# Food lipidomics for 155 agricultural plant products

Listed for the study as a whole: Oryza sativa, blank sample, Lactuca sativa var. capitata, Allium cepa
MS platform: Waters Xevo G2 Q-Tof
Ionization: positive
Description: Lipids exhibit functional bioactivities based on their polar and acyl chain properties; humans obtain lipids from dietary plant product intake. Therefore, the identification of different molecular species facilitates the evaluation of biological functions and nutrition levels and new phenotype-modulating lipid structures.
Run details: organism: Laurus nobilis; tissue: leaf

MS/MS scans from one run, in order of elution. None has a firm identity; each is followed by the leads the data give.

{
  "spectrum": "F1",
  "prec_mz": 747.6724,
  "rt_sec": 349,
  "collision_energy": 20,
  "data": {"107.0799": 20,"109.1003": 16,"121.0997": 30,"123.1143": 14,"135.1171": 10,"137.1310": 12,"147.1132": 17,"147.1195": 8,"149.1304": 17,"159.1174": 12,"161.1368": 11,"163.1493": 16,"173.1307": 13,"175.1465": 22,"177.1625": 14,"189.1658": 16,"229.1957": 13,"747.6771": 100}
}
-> By mass alone: 163.1493 C12H19+, 159.1174 C12H15+. Formula: undetermined. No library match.

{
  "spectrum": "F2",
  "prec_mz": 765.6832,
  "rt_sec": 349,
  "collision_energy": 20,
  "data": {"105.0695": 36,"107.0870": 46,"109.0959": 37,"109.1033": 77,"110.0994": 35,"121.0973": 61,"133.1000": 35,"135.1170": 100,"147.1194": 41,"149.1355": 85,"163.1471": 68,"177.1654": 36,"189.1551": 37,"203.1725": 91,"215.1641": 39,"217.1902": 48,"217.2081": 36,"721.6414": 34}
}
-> By mass alone: 105.0695 C8H9+. Formula: undetermined. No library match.

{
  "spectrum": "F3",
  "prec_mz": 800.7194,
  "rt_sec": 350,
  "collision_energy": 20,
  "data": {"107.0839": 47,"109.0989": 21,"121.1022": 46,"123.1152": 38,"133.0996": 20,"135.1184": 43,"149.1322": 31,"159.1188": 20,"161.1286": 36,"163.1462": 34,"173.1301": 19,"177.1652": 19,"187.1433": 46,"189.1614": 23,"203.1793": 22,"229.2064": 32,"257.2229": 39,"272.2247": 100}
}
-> Tentative composition C55H94NO2+. A better scan would help confirm this. Much of the strong signal is not assigned to this ion.

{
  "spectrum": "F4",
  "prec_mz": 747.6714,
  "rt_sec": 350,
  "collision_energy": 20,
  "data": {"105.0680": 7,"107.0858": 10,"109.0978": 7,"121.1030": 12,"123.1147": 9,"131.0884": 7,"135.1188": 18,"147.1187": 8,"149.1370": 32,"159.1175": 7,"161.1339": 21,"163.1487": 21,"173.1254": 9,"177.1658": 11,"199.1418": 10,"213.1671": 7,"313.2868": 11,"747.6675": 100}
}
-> By mass alone: 163.1487 C12H19+, 159.1175 C12H15+, 107.0858 C8H11+. Formula: undetermined. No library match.

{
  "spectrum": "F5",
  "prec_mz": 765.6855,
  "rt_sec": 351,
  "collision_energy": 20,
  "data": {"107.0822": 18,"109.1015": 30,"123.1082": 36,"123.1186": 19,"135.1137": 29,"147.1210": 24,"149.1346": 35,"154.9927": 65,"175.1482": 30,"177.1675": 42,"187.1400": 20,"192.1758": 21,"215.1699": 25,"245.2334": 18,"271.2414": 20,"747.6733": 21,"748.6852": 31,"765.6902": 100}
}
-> By mass alone: 109.1015 C8H13+. Formula: undetermined. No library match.

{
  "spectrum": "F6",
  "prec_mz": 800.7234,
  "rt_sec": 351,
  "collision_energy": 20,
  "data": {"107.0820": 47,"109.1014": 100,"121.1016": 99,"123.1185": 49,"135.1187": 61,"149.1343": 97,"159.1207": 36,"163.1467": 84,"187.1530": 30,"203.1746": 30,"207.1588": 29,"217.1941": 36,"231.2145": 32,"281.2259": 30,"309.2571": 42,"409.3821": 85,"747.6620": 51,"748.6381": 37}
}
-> Tentative composition C55H94NO2+. Much of the strong signal is not assigned to this ion.

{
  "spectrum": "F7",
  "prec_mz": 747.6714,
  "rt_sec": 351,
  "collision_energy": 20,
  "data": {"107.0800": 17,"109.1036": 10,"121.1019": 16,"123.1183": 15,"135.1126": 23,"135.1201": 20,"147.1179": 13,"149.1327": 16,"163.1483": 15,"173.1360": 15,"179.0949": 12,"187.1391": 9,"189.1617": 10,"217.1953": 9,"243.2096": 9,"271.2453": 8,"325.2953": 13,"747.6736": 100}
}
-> By mass alone: 163.1483 C12H19+, 147.1179 C11H15+. Formula: undetermined. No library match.

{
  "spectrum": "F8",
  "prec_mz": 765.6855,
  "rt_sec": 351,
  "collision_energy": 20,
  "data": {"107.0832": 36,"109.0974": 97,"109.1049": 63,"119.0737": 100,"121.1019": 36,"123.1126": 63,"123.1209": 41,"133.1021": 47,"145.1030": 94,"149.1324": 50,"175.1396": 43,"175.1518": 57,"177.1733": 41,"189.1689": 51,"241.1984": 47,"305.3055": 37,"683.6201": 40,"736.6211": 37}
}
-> Formula: undetermined. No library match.

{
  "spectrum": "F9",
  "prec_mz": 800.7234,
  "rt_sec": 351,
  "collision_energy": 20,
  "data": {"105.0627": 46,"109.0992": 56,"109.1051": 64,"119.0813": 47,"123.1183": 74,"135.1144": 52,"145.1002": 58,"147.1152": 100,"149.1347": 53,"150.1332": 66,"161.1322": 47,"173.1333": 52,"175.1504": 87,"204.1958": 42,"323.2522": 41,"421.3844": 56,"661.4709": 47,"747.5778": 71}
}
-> Tentative composition C55H94NO2+. A better scan would help confirm this. Much of the strong signal is not assigned to this ion.

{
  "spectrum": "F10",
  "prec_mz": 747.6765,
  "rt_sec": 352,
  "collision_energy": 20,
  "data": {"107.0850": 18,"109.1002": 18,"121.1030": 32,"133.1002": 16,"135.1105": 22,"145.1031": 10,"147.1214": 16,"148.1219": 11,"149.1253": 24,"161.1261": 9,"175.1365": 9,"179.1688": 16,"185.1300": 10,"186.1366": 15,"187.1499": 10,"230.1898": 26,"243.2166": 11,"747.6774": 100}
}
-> By mass alone: 107.0850 C8H11+. Formula: undetermined. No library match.

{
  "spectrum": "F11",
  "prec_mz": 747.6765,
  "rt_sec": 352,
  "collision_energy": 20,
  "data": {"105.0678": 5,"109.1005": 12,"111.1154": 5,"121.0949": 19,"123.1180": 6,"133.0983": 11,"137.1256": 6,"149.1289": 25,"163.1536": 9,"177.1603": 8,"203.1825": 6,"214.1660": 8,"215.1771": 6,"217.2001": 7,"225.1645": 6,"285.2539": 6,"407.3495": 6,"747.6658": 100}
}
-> Formula: undetermined. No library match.

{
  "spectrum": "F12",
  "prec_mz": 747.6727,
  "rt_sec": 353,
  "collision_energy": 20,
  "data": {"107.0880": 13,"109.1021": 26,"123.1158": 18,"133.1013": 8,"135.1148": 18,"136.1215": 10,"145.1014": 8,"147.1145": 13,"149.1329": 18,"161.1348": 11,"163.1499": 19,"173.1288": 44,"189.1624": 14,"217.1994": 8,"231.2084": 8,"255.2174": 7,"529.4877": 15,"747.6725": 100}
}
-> By mass alone: 145.1014 C11H13+, 109.1021 C8H13+. Formula: undetermined. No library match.

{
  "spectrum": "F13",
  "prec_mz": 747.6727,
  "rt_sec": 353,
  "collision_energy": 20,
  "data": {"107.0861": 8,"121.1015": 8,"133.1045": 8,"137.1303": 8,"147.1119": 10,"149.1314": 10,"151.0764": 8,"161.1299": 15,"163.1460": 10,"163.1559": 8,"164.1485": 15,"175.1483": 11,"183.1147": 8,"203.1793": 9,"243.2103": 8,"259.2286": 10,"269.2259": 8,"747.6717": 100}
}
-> By mass alone: 163.1559 C6H19N4O+, 147.1119 C6H15N2O2+, 107.0861 C8H11+. Formula: undetermined. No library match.

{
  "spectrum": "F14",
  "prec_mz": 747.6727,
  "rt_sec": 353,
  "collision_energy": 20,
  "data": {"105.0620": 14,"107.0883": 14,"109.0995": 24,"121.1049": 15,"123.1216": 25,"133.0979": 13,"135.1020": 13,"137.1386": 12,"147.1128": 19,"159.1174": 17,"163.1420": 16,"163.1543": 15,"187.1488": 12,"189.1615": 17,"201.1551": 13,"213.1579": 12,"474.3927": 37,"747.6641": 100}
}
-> By mass alone: 163.1543 C6H19N4O+, 159.1174 C12H15+, 135.1020 C6H15O3+. Formula: undetermined. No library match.

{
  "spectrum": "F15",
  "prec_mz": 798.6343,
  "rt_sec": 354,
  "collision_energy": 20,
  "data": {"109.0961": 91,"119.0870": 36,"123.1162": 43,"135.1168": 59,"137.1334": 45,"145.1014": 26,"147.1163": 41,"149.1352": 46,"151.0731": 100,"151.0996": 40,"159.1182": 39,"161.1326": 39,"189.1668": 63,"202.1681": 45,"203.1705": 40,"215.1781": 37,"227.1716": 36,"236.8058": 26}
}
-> By mass alone: 161.1326 C12H17+, 147.1163 C11H15+, 145.1014 C11H13+, 137.1334 C10H17+. Formula: undetermined. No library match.

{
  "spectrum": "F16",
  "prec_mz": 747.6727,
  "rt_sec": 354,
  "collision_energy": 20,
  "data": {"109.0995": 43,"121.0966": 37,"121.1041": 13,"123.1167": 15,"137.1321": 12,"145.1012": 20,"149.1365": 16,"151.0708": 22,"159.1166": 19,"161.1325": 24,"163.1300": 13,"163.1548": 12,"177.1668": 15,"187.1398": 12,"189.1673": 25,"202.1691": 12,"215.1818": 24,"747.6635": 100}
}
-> By mass alone: 163.1548 C6H19N4O+, 161.1325 C12H17+, 159.1166 C12H15+, 145.1012 C11H13+, 137.1321 C10H17+. Formula: undetermined. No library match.

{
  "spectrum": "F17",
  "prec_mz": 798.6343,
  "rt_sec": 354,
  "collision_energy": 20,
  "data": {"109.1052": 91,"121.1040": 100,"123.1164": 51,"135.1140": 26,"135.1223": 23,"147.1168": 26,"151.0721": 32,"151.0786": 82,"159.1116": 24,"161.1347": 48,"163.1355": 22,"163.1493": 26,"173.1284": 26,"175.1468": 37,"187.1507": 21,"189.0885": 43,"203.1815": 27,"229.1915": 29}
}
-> By mass alone: 163.1493 C12H19+, 147.1168 C11H15+. Formula: undetermined. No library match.

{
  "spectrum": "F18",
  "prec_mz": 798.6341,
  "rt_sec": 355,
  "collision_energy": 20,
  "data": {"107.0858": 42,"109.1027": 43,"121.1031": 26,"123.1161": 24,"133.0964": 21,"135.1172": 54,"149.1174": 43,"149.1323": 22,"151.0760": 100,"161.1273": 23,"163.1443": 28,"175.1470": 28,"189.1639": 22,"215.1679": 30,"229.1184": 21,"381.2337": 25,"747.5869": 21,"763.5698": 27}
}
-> By mass alone: 107.0858 C8H11+. Formula: undetermined. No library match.

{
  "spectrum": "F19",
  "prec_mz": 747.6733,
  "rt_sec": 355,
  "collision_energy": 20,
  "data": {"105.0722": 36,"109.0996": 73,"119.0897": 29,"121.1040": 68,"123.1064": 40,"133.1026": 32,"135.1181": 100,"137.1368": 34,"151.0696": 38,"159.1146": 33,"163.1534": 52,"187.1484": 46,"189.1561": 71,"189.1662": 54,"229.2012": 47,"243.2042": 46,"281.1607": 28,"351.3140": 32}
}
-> Formula: undetermined. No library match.

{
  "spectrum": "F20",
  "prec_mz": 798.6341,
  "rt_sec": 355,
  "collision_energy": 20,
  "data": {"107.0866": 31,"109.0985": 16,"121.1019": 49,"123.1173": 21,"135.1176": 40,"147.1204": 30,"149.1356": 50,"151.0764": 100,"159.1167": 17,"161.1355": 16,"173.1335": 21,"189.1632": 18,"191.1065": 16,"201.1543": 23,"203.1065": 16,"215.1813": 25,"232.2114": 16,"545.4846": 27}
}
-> By mass alone: 173.1335 C13H17+, 159.1167 C12H15+, 151.0764 C9H11O2+, 107.0866 C8H11+. Formula: undetermined. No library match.

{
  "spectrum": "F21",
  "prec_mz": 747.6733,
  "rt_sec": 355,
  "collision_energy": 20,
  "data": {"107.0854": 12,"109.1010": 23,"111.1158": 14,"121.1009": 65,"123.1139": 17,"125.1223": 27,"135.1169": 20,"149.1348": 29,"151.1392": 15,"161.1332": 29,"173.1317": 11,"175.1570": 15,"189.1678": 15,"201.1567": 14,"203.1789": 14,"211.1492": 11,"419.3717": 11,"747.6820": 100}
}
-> By mass alone: 161.1332 C12H17+, 111.1158 C8H15+, 109.1010 C8H13+, 107.0854 C8H11+. Formula: undetermined. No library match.

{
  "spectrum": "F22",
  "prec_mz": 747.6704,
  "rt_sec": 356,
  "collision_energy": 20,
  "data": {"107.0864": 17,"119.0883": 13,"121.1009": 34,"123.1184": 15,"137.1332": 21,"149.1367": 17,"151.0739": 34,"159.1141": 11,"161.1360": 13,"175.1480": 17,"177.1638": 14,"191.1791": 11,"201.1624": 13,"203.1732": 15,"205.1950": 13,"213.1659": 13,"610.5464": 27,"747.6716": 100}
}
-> By mass alone: 137.1332 C10H17+, 107.0864 C8H11+. Formula: undetermined. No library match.

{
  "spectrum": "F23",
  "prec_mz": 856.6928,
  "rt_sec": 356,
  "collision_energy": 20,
  "data": {"135.1153": 10,"147.1201": 6,"149.1348": 2,"161.1347": 7,"175.1463": 4,"189.1620": 3,"201.1663": 3,"203.1738": 3,"234.2246": 5,"257.2288": 2,"261.2181": 2,"269.1643": 2,"285.2600": 2,"389.2625": 3,"397.3806": [100, "C29H49+"],"398.3643": [8, "C24H48NO3+"],"398.3843": 19,"399.3853": 3}
}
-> C53H94NO7+; most likely C53H90O7 as [M+NH4]+. No structure assigned. A better scan would help confirm this.
Candidates for C53H90O7 [M+NH4]+, with the chance of each: CCCCCC=CCC=CCCCCCCCC(=O)OCC1OC(OC2CCC3(C)C(=CCC4C3CCC3(C)C(C(C)CCC(CC)C(C)C)CCC43)C2)C(O)C(O)C1O 0.16; something else 0.84

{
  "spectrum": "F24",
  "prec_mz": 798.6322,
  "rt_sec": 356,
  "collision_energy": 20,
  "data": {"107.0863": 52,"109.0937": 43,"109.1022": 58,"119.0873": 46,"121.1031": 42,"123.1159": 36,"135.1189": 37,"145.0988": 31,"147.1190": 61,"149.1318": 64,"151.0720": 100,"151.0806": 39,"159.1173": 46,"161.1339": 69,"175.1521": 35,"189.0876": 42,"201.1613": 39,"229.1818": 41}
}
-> By mass alone: 159.1173 C12H15+, 109.1022 C8H13+, 107.0863 C8H11+. Formula: undetermined. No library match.

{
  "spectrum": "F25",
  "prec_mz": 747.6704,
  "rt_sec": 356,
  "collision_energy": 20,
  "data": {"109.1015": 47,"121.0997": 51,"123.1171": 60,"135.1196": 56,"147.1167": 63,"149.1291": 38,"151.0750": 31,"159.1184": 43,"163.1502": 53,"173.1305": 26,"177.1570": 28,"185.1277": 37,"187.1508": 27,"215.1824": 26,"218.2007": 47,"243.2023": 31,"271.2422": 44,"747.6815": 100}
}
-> By mass alone: 147.1167 C11H15+, 109.1015 C8H13+. Formula: undetermined. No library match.
